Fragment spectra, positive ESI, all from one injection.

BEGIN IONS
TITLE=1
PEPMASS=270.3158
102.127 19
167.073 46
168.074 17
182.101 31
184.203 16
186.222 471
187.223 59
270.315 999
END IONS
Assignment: Formula candidates: C18H40N+ (48% of fragment height). tR 672 s.

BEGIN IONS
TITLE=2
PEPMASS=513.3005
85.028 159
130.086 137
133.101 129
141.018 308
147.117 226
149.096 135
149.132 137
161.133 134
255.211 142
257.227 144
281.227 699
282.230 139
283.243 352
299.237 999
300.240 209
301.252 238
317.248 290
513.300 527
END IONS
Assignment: Small ions: 161.133 C12H17+, 149.132 C11H17+, 147.117 C11H15+, 133.101 C10H13+, 85.028 C4H5O2+. Formula candidates: C22H45N2O11+ (100% of fragment height). tR 283 s.

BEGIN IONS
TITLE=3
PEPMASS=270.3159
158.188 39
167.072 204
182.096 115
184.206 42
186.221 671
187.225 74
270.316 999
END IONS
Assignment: Ion formula probably C18H40N+. Class: Organonitrogen compounds. tR 314 s.
Peak assignments: 184.206 C12H26N+; 186.221 C12H28N+; 270.316 precursor

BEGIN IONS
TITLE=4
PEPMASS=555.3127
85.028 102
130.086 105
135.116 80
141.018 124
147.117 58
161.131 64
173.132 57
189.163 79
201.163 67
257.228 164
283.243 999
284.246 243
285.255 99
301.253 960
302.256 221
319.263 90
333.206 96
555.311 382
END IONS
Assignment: Ion formula probably C29H47O10+. This scan alone may not settle the call. tR 294 s.
Peak assignments: 85.028 C4H5O2+; 135.116 C10H15+; 141.018 C6H5O4+; 147.117 C11H15+; 161.131 C12H17+; 173.132 C13H17+; 189.163 C14H21+; 201.163 C15H21+; 257.228 C19H29+; 283.243 C21H31+; 285.255 C21H33+; 301.253 C21H33O+; 319.263 C21H35O2+; 333.206 C20H29O4+; 555.311 precursor
Possible structures for C29H46O10 [M+H]+ (probability): CC(CC(=O)O)C1CCC2C3C(O)CC4CC(OC5OC(C(=O)O)C(O)C(O)C5O)CCC4(C)C3CCC12C (0.08); CC(CC(=O)OC1OC(C(=O)O)C(O)C(O)C1O)C1CCC2C3C(O)CC4CC(O)CCC4(C)C3CCC12C (0.03); not listed (0.89)

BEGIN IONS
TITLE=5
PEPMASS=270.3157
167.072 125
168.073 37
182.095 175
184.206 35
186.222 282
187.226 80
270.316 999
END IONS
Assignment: Ion formula probably C18H40N+. tR 387 s.

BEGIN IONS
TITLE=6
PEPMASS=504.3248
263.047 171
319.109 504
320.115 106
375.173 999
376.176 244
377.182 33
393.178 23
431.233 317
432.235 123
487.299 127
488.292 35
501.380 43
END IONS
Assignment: Ion C29H47NO4P+, likely [M+NH4]+ of C29H43O4P; structure open. tR 403 s.
Peak assignments: 319.109 C17H20O4P+; 375.173 C21H28O4P+; 431.233 C25H36O4P+; 487.299 C29H44O4P+
Possible structures for C29H43O4P [M+NH4]+ (probability): CC(C)(C)c1cc2c(c(C(C)(C)C)c1)OP(=O)(O)Oc1c(cc(C(C)(C)C)cc1C(C)(C)C)C2 (0.36); not listed (0.64)

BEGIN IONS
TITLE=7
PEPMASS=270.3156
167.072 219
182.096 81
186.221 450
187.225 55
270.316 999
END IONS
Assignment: Ion formula probably C18H40N+. Class: Organonitrogen compounds. tR 484 s.
Peak assignments: 186.221 C12H28N+; 270.316 precursor

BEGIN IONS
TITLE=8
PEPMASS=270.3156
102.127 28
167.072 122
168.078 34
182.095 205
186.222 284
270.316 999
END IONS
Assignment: Ion formula C18H40N+; adduct and structure open. tR 420 s.

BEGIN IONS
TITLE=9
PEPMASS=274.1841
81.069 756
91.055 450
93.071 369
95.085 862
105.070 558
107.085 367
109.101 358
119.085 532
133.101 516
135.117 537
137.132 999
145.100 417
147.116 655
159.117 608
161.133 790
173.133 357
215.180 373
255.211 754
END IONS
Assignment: Ion formula probably C14H28NO2S+. tR 288 s.
Peak assignments: 81.069 C6H9+; 91.055 C7H7+; 93.071 C7H9+; 95.085 C7H11+; 105.070 C8H9+; 107.085 C8H11+; 109.101 C8H13+; 119.085 C9H11+; 133.101 C10H13+; 135.117 C10H15+; 137.132 C10H17+; 145.100 C11H13+; 147.116 C11H15+; 159.117 C12H15+; 161.133 C12H17+; 173.133 C13H17+

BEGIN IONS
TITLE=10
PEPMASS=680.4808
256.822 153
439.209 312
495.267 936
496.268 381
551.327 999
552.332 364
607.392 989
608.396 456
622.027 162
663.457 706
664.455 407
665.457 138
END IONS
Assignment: Likely Tris(2,4-di-tert-butylphenyl)phosphate, CC(C)(C)c1ccc(OP(=O)(Oc2ccc(C(C)(C)C)cc2C(C)(C)C)Oc2ccc(C(C)(C)C)cc2C(C)(C)C)c(C(C)(C)C)c1 or a close isomer (C42H63O4P, [M+NH4]+). Class: Organic phosphoric acids and derivatives. tR 581 s.
Peak assignments: 495.267 C30H40O4P+; 551.327 C34H48O4P+; 607.392 C38H56O4P+; 664.455 C42H65O4P+•
Possible structures for C42H63O4P [M+NH4]+ (probability): Tris(2,4-di-tert-butylphenyl)phosphate, CC(C)(C)c1ccc(OP(=O)(Oc2ccc(C(C)(C)C)cc2C(C)(C)C)Oc2ccc(C(C)(C)C)cc2C(C)(C)C)c(C(C)(C)C)c1 (0.40); not listed (0.60)

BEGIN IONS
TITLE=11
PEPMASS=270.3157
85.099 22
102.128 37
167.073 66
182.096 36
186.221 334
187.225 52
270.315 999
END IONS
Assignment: Formula candidates: C18H40N+ (48% of fragment height). Assuming C18H40N+: fragment formulas: 186.221 C12H28N+, 102.128 C6H16N+. tR 702 s.

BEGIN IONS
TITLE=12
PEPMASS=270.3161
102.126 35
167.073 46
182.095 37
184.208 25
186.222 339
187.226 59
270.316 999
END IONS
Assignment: Ion formula C18H40N+; adduct and structure open. Class: Organonitrogen compounds. This scan alone may not settle the call. tR 734 s.
Peak assignments: 102.126 C6H16N+; 186.222 C12H28N+; 270.316 precursor

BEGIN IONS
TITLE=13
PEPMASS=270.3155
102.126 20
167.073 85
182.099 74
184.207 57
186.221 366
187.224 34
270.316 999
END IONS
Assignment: Ion formula probably C18H40N+. Class: Organonitrogen compounds. tR 355 s.
Peak assignments: 186.221 C12H28N+; 270.316 precursor

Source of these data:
Organism: Homo sapiens
Mass spectrometer: maXis
Run details: treatment: after probiotic supplement; clinical group: pregnant; method: C18 RP-UHPLC, positive, Bruker maXis Impact; material: urine
Study: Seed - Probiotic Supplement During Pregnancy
